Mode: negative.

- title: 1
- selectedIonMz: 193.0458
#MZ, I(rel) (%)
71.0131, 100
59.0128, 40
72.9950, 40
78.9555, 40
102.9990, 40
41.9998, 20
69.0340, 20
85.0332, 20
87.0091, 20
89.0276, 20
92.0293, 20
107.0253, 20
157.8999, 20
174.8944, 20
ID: Low-mass fragments fit 87.0091 C3H3O3-, 71.0131 C3H3O2-, 59.0128 C2H3O2-. No formula scored well. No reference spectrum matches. tR 5.7 min.

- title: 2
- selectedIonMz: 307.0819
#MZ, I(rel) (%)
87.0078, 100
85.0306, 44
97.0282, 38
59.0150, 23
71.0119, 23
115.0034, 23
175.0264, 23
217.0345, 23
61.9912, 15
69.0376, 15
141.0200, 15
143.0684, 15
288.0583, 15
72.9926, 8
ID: Best ion formula, uncertain: C15H15O7-. The call may need more than this one scan. tR 5.7 min.

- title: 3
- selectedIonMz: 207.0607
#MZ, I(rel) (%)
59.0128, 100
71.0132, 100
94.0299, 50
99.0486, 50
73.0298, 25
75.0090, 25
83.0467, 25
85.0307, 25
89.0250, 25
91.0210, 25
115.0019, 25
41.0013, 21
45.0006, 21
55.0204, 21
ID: Tentative formulas, best first: C6H11N2O6- (score 0.74, explains 60%). If C6H11N2O6-: assigned ions: 94.0299 C5H4NO-, 89.0250 C3H5O3-, 85.0307 C4H5O2-, 75.0090 C2H3O3-, 73.0298 C3H5O2-, 71.0132 C3H3O2-, 59.0128 C2H3O2-, 55.0204 C3H3O-. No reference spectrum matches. tR 5.8 min.

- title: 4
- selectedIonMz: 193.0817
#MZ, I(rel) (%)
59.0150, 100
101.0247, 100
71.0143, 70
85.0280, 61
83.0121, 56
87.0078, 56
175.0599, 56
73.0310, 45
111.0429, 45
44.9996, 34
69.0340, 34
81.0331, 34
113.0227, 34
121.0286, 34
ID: Low-mass fragments fit 71.0143 C3H3O2-. Tentative formulas, best first: C6H13N2O5- (score 0.44, explains 60%). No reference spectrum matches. tR 5.8 min.

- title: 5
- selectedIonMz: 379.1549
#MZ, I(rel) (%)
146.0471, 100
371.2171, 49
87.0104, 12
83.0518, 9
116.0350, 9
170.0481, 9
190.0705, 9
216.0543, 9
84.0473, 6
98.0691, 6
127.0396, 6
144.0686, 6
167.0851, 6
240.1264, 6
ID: Low-mass fragments fit 116.0350 C4H6NO3-, 87.0104 C3H3O3-, 84.0473 C4H6NO-. No formula scored well. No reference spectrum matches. tR 5.8 min.

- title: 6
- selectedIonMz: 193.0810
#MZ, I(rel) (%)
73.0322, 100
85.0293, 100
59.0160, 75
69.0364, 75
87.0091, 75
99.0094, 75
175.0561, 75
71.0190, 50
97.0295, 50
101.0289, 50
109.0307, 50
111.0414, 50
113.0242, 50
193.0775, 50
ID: No formula scored well. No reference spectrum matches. tR 5.8 min.

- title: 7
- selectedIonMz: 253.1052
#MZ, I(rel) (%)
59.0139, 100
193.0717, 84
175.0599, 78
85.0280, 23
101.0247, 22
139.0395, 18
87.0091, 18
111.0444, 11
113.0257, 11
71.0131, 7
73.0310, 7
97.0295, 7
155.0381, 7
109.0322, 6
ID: Neutral losses: C6H6 to 175.0599. Low-mass fragments fit 113.0257 C5H5O3-, 87.0091 C3H3O3-, 73.0310 C3H5O2-, 71.0131 C3H3O2-, 59.0139 C2H3O2-. No formula scored well. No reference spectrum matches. tR 5.8 min.

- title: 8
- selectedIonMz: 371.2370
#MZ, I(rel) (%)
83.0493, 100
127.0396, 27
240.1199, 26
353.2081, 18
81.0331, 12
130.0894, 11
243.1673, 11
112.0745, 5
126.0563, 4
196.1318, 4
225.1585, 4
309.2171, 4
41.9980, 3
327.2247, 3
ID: Tentative formulas, best first: C19H35N2O3S- (score 0.09, explains 80%). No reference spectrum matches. tR 5.8 min.

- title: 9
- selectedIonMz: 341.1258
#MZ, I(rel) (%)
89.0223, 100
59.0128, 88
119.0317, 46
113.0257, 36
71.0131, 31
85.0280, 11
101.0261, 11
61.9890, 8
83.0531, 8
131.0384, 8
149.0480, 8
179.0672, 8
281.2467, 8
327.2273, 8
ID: Low-mass fragments fit 113.0257 C5H5O3-, 71.0131 C3H3O2-, 59.0128 C2H3O2-. Commonly read as 113.0257 (hexuronic acid or hexose fragment), though other structures fit. No formula scored well. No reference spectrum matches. tR 5.8 min.

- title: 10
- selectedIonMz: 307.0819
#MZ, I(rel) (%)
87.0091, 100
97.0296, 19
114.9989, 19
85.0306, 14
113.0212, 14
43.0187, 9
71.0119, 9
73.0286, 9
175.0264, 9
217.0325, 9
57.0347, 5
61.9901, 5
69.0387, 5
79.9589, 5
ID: Low-mass fragments fit 87.0091 C3H3O3-, 85.0306 C4H5O2-, 73.0286 C3H5O2-, 43.0187 C2H3O-. No formula scored well. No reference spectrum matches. tR 5.8 min.

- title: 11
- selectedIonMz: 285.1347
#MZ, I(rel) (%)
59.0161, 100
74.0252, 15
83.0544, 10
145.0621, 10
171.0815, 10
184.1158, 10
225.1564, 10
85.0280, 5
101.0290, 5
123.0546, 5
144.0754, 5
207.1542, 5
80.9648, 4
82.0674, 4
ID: Low-mass fragments fit 74.0252 C2H4NO2-. No formula scored well. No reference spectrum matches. tR 5.9 min.

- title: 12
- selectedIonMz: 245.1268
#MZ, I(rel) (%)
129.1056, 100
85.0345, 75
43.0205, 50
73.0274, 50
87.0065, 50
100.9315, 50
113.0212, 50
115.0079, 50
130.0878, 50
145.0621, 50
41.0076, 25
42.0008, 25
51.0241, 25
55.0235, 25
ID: Low-mass fragments fit 145.0621 C5H9N2O3-, 129.1056 C6H13N2O-, 43.0205 C2H3O-. No formula scored well. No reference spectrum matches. tR 5.9 min.

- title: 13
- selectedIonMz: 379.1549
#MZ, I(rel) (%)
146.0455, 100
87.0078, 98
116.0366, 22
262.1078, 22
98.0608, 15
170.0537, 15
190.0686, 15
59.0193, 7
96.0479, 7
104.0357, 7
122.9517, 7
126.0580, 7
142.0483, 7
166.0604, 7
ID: Low-mass fragments fit 104.0357 C3H6NO3-, 96.0479 C5H6NO-, 87.0078 C3H3O3-. No formula scored well. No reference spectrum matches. tR 5.9 min.

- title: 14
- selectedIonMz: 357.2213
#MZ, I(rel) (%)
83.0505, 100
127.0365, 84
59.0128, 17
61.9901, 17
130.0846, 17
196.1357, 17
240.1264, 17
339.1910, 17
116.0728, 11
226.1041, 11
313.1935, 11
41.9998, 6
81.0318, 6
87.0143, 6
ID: Low-mass fragments fit 116.0728 C5H10NO2-, 59.0128 C2H3O2-. No formula scored well. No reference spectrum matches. tR 5.9 min.

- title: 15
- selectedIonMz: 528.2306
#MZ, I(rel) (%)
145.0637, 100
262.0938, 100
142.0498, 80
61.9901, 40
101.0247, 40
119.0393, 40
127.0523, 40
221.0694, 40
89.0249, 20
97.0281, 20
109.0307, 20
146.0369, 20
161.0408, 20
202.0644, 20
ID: Low-mass fragments fit 89.0249 C3H5O3-. Commonly read as 89.0249 (lactate), though other structures fit. No formula scored well. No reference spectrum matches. tR 5.9 min.

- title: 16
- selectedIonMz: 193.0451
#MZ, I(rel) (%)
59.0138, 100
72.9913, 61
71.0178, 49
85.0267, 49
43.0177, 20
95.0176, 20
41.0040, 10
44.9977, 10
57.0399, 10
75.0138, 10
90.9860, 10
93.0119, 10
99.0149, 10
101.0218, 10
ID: Low-mass fragments fit 59.0138 C2H3O2-, 43.0177 C2H3O-, 41.0040 C2HO-. No formula scored well. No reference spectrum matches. tR 5.9 min.

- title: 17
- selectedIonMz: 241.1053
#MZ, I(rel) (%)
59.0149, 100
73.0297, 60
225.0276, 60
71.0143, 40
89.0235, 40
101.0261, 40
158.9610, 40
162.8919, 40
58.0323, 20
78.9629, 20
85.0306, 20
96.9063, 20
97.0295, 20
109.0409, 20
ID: Low-mass fragments fit 89.0235 C3H5O3-, 85.0306 C4H5O2-, 73.0297 C3H5O2-, 71.0143 C3H3O2-, 59.0149 C2H3O2-. Commonly read as 89.0235 (lactate), though other structures fit. No formula scored well. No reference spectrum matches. tR 5.9 min.

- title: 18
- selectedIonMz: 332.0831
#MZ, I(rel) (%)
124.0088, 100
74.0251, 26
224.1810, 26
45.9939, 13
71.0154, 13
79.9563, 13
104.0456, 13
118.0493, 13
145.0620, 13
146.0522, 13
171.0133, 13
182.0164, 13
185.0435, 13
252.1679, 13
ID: Low-mass fragments fit 145.0620 C5H9N2O3-, 74.0251 C2H4NO2-, 71.0154 C3H3O2-. Commonly read as 74.0251 (glycinate), though other structures fit. No formula scored well. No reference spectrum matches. tR 5.9 min.

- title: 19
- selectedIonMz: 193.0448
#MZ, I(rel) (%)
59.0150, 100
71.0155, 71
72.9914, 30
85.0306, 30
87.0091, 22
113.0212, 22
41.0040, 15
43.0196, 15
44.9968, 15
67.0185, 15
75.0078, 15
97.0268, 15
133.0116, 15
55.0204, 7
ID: Low-mass fragments fit 75.0078 C2H3O3-, 55.0204 C3H3O-, 41.0040 C2HO-. Tentative formulas, best first: C5H9N2O6- (score 0.41, explains 67%); C7H14O2PS- (score 0.10, explains 62%). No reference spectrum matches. tR 6.0 min.

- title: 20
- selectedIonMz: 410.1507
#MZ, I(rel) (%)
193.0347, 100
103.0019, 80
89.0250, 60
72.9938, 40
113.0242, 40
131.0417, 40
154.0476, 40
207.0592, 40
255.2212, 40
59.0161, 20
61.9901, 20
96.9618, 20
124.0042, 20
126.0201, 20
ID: Low-mass fragments fit 89.0250 C3H5O3-, 72.9938 C2HO3-. Commonly read as 89.0250 (lactate), though other structures fit. No formula scored well. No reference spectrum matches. tR 6.0 min.

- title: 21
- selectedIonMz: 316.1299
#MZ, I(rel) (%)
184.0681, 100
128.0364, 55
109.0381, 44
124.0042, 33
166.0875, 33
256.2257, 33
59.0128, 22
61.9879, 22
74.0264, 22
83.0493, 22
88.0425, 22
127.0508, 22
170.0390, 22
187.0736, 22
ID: Tentative formulas, best first: C14H23NO5P- (score 0.60, explains 78%). If C14H23NO5P-: peaks explained: 166.0875 C9H12NO2-, 88.0425 C3H6NO2-, 83.0493 C5H7O-, 74.0264 C2H4NO2-, 59.0128 C2H3O2-. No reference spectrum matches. tR 6.0 min.

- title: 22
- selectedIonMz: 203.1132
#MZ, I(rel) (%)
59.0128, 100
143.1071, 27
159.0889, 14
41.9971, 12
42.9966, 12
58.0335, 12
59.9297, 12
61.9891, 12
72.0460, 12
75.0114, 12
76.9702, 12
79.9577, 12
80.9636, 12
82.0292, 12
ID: Tentative formulas, best first: C7H15N4O3- (score 0.09, explains 51%). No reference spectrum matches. tR 6.0 min.

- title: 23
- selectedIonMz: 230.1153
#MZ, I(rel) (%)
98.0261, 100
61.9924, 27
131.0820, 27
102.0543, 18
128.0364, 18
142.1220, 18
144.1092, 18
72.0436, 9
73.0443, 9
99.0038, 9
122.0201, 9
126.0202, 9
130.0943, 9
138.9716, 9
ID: Low-mass fragments fit 128.0364 C5H6NO3-, 98.0261 C4H4NO2-. No formula scored well. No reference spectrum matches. tR 6.0 min.

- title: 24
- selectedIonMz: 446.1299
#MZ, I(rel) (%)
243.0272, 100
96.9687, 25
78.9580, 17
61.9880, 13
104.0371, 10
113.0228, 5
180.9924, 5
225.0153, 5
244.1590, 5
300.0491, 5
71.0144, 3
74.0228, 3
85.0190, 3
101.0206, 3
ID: Tentative formulas, best first: C17H25N3O9P- (score 0.16, explains 88%). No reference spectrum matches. tR 6.0 min.

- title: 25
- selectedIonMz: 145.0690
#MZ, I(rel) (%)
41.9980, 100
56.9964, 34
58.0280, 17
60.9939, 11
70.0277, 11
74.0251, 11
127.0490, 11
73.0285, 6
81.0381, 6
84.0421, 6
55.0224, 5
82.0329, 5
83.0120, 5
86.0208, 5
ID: No formula scored well. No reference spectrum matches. tR 6.0 min.

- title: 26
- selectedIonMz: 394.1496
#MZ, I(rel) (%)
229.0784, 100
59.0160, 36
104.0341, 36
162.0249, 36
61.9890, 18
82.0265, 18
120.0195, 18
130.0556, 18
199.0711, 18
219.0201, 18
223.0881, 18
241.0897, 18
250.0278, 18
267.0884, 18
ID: No formula scored well. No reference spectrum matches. tR 6.0 min.

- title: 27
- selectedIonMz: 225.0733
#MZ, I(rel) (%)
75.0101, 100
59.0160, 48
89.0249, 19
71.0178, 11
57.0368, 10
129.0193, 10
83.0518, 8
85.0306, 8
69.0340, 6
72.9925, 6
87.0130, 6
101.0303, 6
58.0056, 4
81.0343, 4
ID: Low-mass fragments fit 89.0249 C3H5O3-, 85.0306 C4H5O2-, 75.0101 C2H3O3-, 72.9925 C2HO3-. Commonly read as 89.0249 (lactate), though other structures fit. No formula scored well. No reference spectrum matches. tR 6.0 min.

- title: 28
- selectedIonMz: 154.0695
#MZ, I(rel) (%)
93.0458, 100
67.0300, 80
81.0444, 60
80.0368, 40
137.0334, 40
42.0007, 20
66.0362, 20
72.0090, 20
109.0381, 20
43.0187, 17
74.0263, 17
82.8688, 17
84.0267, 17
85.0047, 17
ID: Low-mass fragments fit 66.0362 C4H4N-. No formula scored well. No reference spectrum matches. tR 6.0 min.

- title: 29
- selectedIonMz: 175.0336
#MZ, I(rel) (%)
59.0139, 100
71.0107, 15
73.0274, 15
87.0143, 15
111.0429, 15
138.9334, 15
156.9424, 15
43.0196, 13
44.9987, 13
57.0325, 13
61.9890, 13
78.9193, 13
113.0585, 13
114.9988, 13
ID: No formula scored well. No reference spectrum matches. tR 6.0 min.

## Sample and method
Species: Haliotis discus hannai
Instrument: ABI Sciex 5600 TripleTOF
Study design: Juvenile Pacific abalone were acclimated at 10 °C or 30 °C for 62 days, then exposed to acute 31 °C heat stress. Hepatopancreas metabolomes were compared before and after heat exposure to study metabolic adaptation to heat.
Treatment: 31 °C acute heat for 3 hours
Method: negative ion mode, HILIC
Material: hepatopancreas
Acclimation: 30 °C for 62 days
Run details: heat exposure: group H exposure to 31°C for 3hours
Project: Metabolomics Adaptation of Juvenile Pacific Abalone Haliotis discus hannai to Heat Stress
